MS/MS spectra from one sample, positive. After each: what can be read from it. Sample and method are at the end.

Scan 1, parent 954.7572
105.071 35 C8H9+
111.118 6
113.095 47 C7H13O+
123.113 35
125.096 42 C8H13O+
127.113 19
139.114 62
171.100 43 C9H15O3+
175.146 38
185.119 6
253.252 11 C17H33O+
261.223 28
267.157 53 C15H23O4+
277.216 69 C18H29O2+
295.225 100 C18H31O3+
295.789 23
313.274 91 C19H37O3+
351.254 61
485.398 25 C32H53O3+
497.315 42 C38H41+
517.357 17
526.294 29
535.354 22
623.489 57
Result: Ion formula probably C62H100NO6+. This scan alone may not settle the call. Estimated probability 0.73. tR 19.2 min.

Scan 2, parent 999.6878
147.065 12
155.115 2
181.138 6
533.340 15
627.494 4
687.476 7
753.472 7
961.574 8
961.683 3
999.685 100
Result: Ion formula probably C57H100KO11+. Another ion of the same compound would help confirm this. tR 18.6 min.

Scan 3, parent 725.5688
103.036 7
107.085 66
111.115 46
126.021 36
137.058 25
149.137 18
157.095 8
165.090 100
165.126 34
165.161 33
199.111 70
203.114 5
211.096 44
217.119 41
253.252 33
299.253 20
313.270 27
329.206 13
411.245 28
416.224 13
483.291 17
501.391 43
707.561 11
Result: Tentative formulas, best first: C41H77N2O8+ (79% of fragment height). If right, neutral C41H76N2O8, [M+H]+. If C41H77N2O8+: assigned ions: 501.391 C27H53N2O6+, 483.291 C26H43O8+, 416.224 C20H34NO8+, 411.245 C21H35N2O6+, 329.206 C16H29N2O5+, 313.270 C19H37O3+, 253.252 C17H33O+, 217.119 C9H17N2O4+, 211.096 C11H15O4+, 199.111 C14H15O+, 165.126 C11H17O+, 165.090 C10H13O2+, 157.095 C7H13N2O2+, 137.058 C8H9O2+, 107.085 C8H11+. tR 18.8 min.

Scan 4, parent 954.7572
105.069 16 C8H9+
109.065 15 C7H9O+
141.054 12 C7H9O3+
165.130 19
171.173 21 C11H23O+
179.145 12
183.137 67 C11H19O2+
213.123 13
231.169 14
241.195 32 C18H25+
277.212 100
279.236 35
295.227 36 C18H31O3+
333.239 58 C21H33O3+
351.252 17 C21H35O4+
365.105 10
383.267 14
497.376 18 C36H49O+
589.487 25
597.475 18
663.483 30
754.620 14
Result: Ion formula probably C62H100NO6+. This scan alone may not settle the call. Estimated probability 0.71. tR 19.2 min.

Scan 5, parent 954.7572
109.065 14 C7H9O+
109.099 5
121.065 10 C8H9O+
123.078 20
125.096 20 C8H13O+
137.131 32 C10H17+
151.109 23
153.089 8 C9H13O2+
155.105 27
157.122 25 C9H17O2+
163.114 8
171.101 19 C9H15O3+
183.138 10 C11H19O2+
221.147 19
277.215 100 C18H29O2+
295.228 50
311.200 10 C21H27O2+
313.173 14
313.277 21
351.254 9
467.380 5
477.388 7 C30H53O4+
497.388 6
589.477 36
607.500 16
627.460 17 C39H63O6+
659.431 18 C42H59O6+
791.616 16 C51H83O6+ (loss of C11H17N)
Result: Ion formula probably C62H100NO6+. This scan alone may not settle the call. Estimated probability 0.73. tR 19.3 min.

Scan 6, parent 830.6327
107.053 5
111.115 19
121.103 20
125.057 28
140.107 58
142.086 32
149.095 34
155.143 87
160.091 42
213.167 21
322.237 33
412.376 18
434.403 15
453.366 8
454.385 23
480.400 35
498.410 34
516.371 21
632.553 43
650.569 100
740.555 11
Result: Losses from the precursor: C6H12O6 to 650.569. By mass alone: 140.107 C8H14NO+. tR 18.7 min.

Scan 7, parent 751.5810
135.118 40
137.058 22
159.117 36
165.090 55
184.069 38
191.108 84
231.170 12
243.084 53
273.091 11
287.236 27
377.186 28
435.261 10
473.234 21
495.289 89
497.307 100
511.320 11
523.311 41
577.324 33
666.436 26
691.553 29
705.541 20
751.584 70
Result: Losses from the precursor: C2H6O to 705.541. By mass alone: 159.117 C12H15+. tR 19.3 min.

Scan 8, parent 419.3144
107.085 22 C8H11+
149.023 100 C8H5O3+
167.153 28
239.187 5
286.247 5
Result: Ion formula probably C26H43O4+. Estimated probability 0.68. tR 19.7 min.

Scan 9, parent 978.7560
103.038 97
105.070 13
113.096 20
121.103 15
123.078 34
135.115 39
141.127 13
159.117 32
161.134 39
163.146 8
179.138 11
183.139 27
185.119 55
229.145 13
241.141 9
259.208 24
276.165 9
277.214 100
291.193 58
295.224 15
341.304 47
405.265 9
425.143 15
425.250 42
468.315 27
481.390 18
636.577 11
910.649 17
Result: By mass alone: 159.117 C12H15+, 105.070 C8H9+, 103.038 C4H7O3+. tR 20.2 min.

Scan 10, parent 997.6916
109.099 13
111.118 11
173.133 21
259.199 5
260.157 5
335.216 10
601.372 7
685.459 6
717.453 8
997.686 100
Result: By mass alone: 173.133 C13H17+, 111.118 C8H15+. tR 20.1 min.

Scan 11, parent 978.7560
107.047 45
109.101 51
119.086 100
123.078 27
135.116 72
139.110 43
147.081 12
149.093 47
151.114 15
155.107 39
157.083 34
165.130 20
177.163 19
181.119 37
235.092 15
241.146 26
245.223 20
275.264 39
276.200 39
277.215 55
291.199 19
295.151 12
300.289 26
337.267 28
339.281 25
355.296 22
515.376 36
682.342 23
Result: By mass alone: 155.107 C9H15O2+, 135.116 C10H15+, 119.086 C9H11+, 109.101 C8H13+. tR 20.0 min.

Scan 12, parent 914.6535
151.118 4
177.057 12
245.227 31 C18H29+
250.255 8
252.266 12 C17H34N+
262.252 100 C18H32N+
280.262 29 C18H34NO+
469.258 8 C28H37O6+
572.538 29 C38H70NO2+
636.429 5 C32H62NO11+
Result: Tentatively the lipid Hex2Cer 38:3;O2 (C50H91NO13, [M+H]+). Estimated probability 0.70. tR 18.8 min.

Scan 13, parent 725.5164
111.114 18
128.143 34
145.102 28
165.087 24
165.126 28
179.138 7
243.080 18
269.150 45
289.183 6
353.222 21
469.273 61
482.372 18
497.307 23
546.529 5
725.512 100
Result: By mass alone: 145.102 C11H13+, 128.143 C8H18N+. tR 19.2 min.

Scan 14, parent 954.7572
113.097 100
155.105 41
165.126 71 C11H17O+
198.121 23
219.208 85 C16H27+
239.239 46
257.061 20
277.214 62 C18H29O2+
295.230 28
307.230 13
308.224 38
313.277 39
351.251 50 C21H35O4+
369.271 48
477.396 27
587.452 18
589.473 63 C44H61+
605.475 24
607.487 21
645.472 80
817.622 34
937.499 72
Result: Ion formula probably C62H100NO6+. This scan alone may not settle the call. Estimated probability 0.72. tR 19.2 min.

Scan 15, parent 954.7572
113.095 100 C7H13O+
135.115 23 C10H15+
195.061 19
241.270 11
273.186 10 C18H25O2+
277.215 56 C18H29O2+
313.274 50 C19H37O3+
351.248 23
410.306 18 C27H40NO2+
443.327 6 C32H43O+
444.264 20
465.327 31
535.347 6
788.507 40
Result: Ion formula probably C62H100NO6+. tR 19.3 min.

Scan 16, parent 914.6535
262.252 100 C18H32N+
264.266 18 C18H34N+
284.197 9
467.268 9 C36H35+
560.535 4 C37H70NO2+
572.549 19
590.548 18 C38H72NO3+
731.411 6
Result: Probably Hex2Cer 38:3;O2, C50H91NO13, as [M+H]+. Estimated probability 0.72. tR 18.8 min.

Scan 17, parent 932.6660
159.108 20
163.146 19
250.250 16
262.253 99 C18H32N+
280.271 5
337.271 17 C21H37O3+
366.334 23 C23H44NO2+
392.353 8 C25H46NO2+
486.229 10
521.249 16
560.535 7 C37H70NO2+
572.536 63 C38H70NO2+
590.549 100 C38H72NO3+
686.577 9
866.381 23
Result: Probably Hex2Cer 38:2;O3, C50H93NO14, as [M+H]+. Estimated probability 0.86. tR 18.8 min.

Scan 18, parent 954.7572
105.070 30 C8H9+
109.101 26 C8H13+
113.095 13 C7H13O+
149.097 26
149.131 22 C11H17+
155.105 43
171.100 27 C9H15O3+
175.110 71 C12H15O+
193.159 15 C13H21O+
217.154 27
241.146 45
244.231 34
245.157 19
261.218 14
274.193 18
277.217 100 C18H29O2+
295.224 91 C18H31O3+
313.270 32 C19H37O3+
333.239 17 C21H33O3+
347.104 24 C25H15O2+
351.260 23
439.323 32
543.366 30 C33H51O6+
561.380 9
607.493 28 C37H67O6+
Result: Ion formula probably C62H100NO6+. This scan alone may not settle the call. Estimated probability 0.72. tR 19.2 min.

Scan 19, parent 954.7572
105.069 34 C8H9+
113.099 32
135.114 29
171.102 35 C9H15O3+
207.140 14
249.148 26 C15H21O3+
277.212 100
295.224 48 C18H31O3+
296.771 16
351.253 32 C21H35O4+
365.098 39 C21H17O6+
391.356 16 C26H47O2+
417.324 16
427.227 12 C29H31O3+
497.381 17 C29H53O6+
553.380 8
663.487 14
Result: Ion formula probably C62H100NO6+. Estimated probability 0.74. tR 19.3 min.

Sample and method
Sample origin: Oldenlandia diffusa
Mass spectrometer: 6545 Q-TOF LC/MS
Preparation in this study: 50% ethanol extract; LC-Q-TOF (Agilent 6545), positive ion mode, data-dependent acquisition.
Material: herbal medicine (traditional Chinese medicine) extract
Extract: 50% ethanol
Data set: TCM BHSSC 50% EtOH extract Positive ion data
Tags: TCM, 50% EtOH extract
